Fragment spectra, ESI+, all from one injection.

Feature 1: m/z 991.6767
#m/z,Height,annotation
104.107,4,C5H14NO+
184.073,3,C5H15NO4P+
478.328,1,C24H49NO6P+
496.340,25,
497.342,1,
599.439,2,C29H64N2O8P+
991.675,100,C48H101N2O14P2+ precursor
Call: Best ion formula, uncertain: C48H101N2O14P2+. Class: Glycerophospholipids. Confidence 0.82.

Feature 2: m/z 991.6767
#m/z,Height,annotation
104.107,5,C5H14NO+
184.073,3,C5H15NO4P+
478.328,1,C24H49NO6P+
496.339,26,
497.342,1,
599.438,2,
991.672,100,C48H101N2O14P2+ precursor
Call: Best ion formula, uncertain: C48H101N2O14P2+. Class: Glycerophospholipids. Confidence 0.82.

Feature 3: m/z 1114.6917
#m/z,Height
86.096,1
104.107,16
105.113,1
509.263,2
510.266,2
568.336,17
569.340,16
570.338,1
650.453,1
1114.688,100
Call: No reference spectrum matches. No confident formula. Small ions: 104.107 C5H14NO+, 86.096 C5H12N+. Often a marker: 104.107 (choline); isomers are possible.

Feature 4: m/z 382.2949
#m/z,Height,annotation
57.069,24,C4H9+
67.054,31,C5H7+
81.070,25,C6H9+
97.101,30,C7H13+
147.080,24,C10H11O+
161.133,39,
231.172,27,
259.241,49,C19H31+
273.257,35,C20H33+
301.253,92,C21H33O+ (CH7NO3 lost)
305.245,32,
311.234,25,
319.262,100,C21H35O2+ (CH5NO2 lost)
329.244,82,
Call: Best ion formula, uncertain: C22H40NO4+. Confidence 0.87.
Structure candidates for C22H36O4 [M+NH4]+, most likely first: CC(=O)OCCC(C)CCC1(C)C(C)CCC2(C)C(C(=O)O)=CCCC21 (7%); Ciprostene (calcium salt), CCCCCC(O)C=CC1C(O)CC2(C)CC(=CCCCC(=O)O)CC12 (5%); not listed (88%)

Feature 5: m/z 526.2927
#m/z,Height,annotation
44.050,4,
57.033,3,
69.070,3,
86.060,25,C4H8NO+
120.965,38,
145.996,6,C2H6NNaO3P+
164.008,85,C2H8NNaO4P+
198.053,3,
363.289,33,C23H39O3+
364.294,3,
385.271,29,
483.247,100,C23H41NaO7P+ (C2H5N lost)
484.252,5,
526.288,69,C25H46NNaO7P+ precursor
Call: Likely formula C25H46NO7P ([M+Na]+, ion C25H46NNaO7P+). Class: Glycerophospholipids. Confidence 0.94.

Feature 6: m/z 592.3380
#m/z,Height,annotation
86.096,12,C5H12N+
104.107,100,C5H14NO+
146.980,5,C2H5NaO4P+
307.027,3,
533.263,71,C27H43NaO7P+ (C3H9N lost)
534.267,4,
592.335,67,C30H52NNaO7P+ precursor
Call: Tentatively the lipid LPC 22:5 (C30H52NO7P, [M+Na]+). Confidence 0.57.

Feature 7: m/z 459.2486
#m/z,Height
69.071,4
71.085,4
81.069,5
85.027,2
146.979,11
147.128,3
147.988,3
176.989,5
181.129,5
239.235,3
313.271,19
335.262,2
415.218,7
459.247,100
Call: Best ion formula, uncertain: C21H41NaO7P+.

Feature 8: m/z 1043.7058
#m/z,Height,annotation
86.095,1,
104.106,2,C5H14NO+
184.072,21,C5H15NO4P+
504.345,1,
518.323,1,C26H49NO7P+
519.321,1,
522.353,22,
523.360,1,
536.374,1,
544.337,2,
1018.672,1,
1040.682,1,
1043.701,100,C52H105N2O14P2+ precursor
Call: The ion is C52H105N2O14P2+. Class: Glycerophospholipids. Confidence 0.90.

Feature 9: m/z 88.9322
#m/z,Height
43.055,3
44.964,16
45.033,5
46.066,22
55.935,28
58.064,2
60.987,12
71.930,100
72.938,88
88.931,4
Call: Reads as inorganic or metal-containing ion. Confidence 0.80.

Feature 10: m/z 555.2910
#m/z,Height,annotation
81.070,9,C6H9+
95.085,14,C7H11+
98.984,8,H4O4P+
100.112,7,
104.107,13,
109.101,15,C8H13+
155.009,100,C3H8O5P+
239.237,22,C16H31O+
313.273,84,C19H37O3+
314.273,13,
317.063,27,C9H18O10P+
393.239,15,C19H38O6P+
401.291,10,
537.273,10,
Call: Probably LPI 16:0, C25H49O12P, as [M+H-H2O]+. Confidence 0.79.

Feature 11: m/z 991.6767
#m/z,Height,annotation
104.107,7,C5H14NO+
184.073,3,C5H15NO4P+
478.333,1,
496.339,28,C24H51NO7P+
497.345,1,
510.349,1,
544.339,1,
599.436,2,
991.670,100,C48H101N2O14P2+ precursor
Call: Best ion formula, uncertain: C48H101N2O14P2+. Class: Glycerophospholipids. Confidence 0.82.

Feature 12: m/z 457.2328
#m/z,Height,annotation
43.018,2,C2H3O+
69.070,2,C5H9+
107.084,2,
109.101,2,C8H13+
120.881,2,
120.965,6,
173.130,2,
195.003,8,C3H9NaO6P+
337.271,14,C19H38NaO3+
359.254,2,C21H36NaO3+ (H3PO4 lost)
377.263,6,
439.218,10,
440.229,2,
457.231,100,C21H39NaO7P+ precursor
Call: Probably LPA 18:2, C21H39O7P, as [M+Na]+. Confidence 0.74.

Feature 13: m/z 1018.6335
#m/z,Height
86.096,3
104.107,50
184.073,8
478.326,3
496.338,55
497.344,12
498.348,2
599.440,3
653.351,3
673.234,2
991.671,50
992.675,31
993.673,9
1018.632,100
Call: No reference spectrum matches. No confident formula. Small ions: 104.107 C5H14NO+, 86.096 C5H12N+. Often a marker: 104.107 (choline); isomers are possible.

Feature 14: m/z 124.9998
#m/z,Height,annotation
45.034,100,C2H5O+ (HPO3 lost)
80.973,46,H2O3P+ (C2H4O lost)
98.984,95,H4O4P+ (C2H2 lost)
Call: Likely formula C2H5O4P ([M+H]+, ion C2H6O4P+). Confidence 0.74.
Structure candidates, most likely first: O=P1(O)OCCO1 as [M+H]+ (39%); 2-Hydroxyethyl phosphate, O=P(O)(O)OCCO as [M+H-H2O]+ (8%); not listed (53%)

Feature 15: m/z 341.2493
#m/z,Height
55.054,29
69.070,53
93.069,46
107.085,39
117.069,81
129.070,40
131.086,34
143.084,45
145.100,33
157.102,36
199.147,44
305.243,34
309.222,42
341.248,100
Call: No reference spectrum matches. No confident formula. Precursor loses CH4O to 309.222. Small ions: 129.070 C10H9+, 117.069 C9H9+, 107.085 C8H11+, 93.069 C7H9+, 69.070 C5H9+, 55.054 C4H7+.

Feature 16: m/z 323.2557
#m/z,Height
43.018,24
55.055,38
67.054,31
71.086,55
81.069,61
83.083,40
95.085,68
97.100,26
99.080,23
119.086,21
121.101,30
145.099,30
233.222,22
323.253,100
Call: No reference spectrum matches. No confident formula. Small ions: 121.101 C9H13+, 99.080 C6H11O+, 95.085 C7H11+, 81.069 C6H9+, 71.086 C5H11+, 67.054 C5H7+, 55.055 C4H7+, 43.018 C2H3O+.

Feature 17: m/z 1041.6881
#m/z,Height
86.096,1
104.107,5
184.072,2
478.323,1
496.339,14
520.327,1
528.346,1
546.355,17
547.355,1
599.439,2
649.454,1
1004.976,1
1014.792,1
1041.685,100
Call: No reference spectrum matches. No confident formula. Small ions: 104.107 C5H14NO+, 86.096 C5H12N+. Often a marker: 104.107 (choline); isomers are possible.

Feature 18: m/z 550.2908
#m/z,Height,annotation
93.069,2,
104.107,4,
120.966,26,
145.997,8,C2H6NNaO3P+
164.008,77,C2H8NNaO4P+
195.003,4,
387.289,26,C25H39O3+
388.293,3,
409.270,32,C25H38NaO3+
427.280,4,
489.234,3,
507.247,100,C25H41NaO7P+ (C2H5N lost)
508.250,8,
550.290,94,C27H46NNaO7P+ precursor
Call: Probably LPE 22:5, C27H46NO7P, as [M+Na]+. Confidence 0.81.

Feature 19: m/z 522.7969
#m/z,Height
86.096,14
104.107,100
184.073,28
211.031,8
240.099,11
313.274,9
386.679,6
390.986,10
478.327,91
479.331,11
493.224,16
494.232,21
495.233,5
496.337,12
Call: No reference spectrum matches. No confident formula. Small ions: 104.107 C5H14NO+, 86.096 C5H12N+. Often a marker: 104.107 (choline); isomers are possible.

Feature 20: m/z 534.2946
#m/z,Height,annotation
86.096,14,C5H12N+
87.101,7,
98.037,5,
104.106,100,C5H14NO+
162.955,4,
250.038,8,
301.897,3,
378.152,3,
420.046,3,
475.222,58,C21H41KO7P+ (C3H9N lost)
476.216,6,C20H40KNO7P+ (C4H10 lost)
478.331,5,
534.294,46,C24H50KNO7P+ precursor
Call: Probably LPC 16:0, C24H50NO7P, as [M+K]+. Confidence 0.80.

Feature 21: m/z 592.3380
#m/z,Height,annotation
86.096,16,C5H12N+
104.107,2,
146.981,36,C2H5NaO4P+
387.288,7,
409.269,12,
533.263,88,C27H43NaO7P+ (C3H9N lost)
534.266,8,
592.336,100,C30H52NNaO7P+ precursor
Call: Probably LPC 22:5, C30H52NO7P, as [M+Na]+. Confidence 0.84.

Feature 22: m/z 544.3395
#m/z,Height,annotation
57.070,2,
59.073,2,
86.097,21,C5H12N+
104.107,9,C5H14NO+
146.981,42,C2H5NaO4P+
184.072,64,
185.073,2,
339.289,18,C21H39O3+
361.267,2,
437.202,2,
485.263,75,C23H43NaO7P+ (C3H9N lost)
486.263,7,
491.707,2,
544.337,100,C26H52NNaO7P+ precursor
Call: Likely formula C26H52NO7P ([M+Na]+, ion C26H52NNaO7P+). Class: Glycerophospholipids. Confidence 0.93.

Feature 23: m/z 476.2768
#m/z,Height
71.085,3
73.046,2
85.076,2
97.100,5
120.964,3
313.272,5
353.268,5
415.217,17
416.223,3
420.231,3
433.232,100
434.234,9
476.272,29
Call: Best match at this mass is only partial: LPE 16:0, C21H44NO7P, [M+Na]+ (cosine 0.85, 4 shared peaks). No confident formula.

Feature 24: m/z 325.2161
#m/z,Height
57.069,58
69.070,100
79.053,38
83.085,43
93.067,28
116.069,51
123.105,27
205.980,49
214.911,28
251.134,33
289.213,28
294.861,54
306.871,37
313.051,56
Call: Best ion formula, uncertain: C22H29O2+. Some main peaks are unassigned, so the spectrum may be mixed.

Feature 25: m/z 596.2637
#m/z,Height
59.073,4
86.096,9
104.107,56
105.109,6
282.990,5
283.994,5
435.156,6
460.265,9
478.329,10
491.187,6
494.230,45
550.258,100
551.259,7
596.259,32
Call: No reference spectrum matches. No confident formula. Precursor loses CH2O2 to 550.258. Small ions: 104.107 C5H14NO+, 86.096 C5H12N+. Often a marker: 104.107 (choline); isomers are possible.

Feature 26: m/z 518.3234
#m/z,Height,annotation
86.096,19,C5H12N+
104.107,10,C5H14NO+
146.981,58,C2H5NaO4P+
184.072,6,
313.273,25,C19H37O3+
459.247,100,C21H41NaO7P+ (C3H9N lost)
460.249,7,
518.320,71,C24H50NNaO7P+ precursor
Call: Tentatively the lipid LPC 16:0 (C24H50NO7P, [M+Na]+). Confidence 0.69.

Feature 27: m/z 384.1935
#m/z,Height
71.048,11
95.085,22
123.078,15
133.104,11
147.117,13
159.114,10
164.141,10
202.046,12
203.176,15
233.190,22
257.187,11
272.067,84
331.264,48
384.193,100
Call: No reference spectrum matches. No confident formula. Small ions: 147.117 C11H15+, 95.085 C7H11+.

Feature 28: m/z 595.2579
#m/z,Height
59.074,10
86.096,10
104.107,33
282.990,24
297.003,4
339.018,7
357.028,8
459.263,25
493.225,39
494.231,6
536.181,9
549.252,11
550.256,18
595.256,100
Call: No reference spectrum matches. No confident formula. Precursor loses CH2O2 to 549.252. Small ions: 104.107 C5H14NO+, 86.096 C5H12N+. Often a marker: 104.107 (choline); isomers are possible.

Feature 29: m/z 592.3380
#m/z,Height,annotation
86.096,15,C5H12N+
104.107,80,C5H14NO+
105.109,4,
146.981,13,C2H5NaO4P+
206.018,9,C4H10NNaO5P+
281.102,3,
376.157,4,
387.289,4,C25H39O3+
409.270,5,
473.737,4,
507.244,7,
533.262,76,C27H43NaO7P+ (C3H9N lost)
534.268,4,
592.336,100,C30H52NNaO7P+ precursor
Call: Tentatively the lipid LPC 22:5 (C30H52NO7P, [M+Na]+). Confidence 0.55.

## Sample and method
Organism or sample type: Homo sapiens
Instrument: 6545 Q-TOF LC/MS
Title: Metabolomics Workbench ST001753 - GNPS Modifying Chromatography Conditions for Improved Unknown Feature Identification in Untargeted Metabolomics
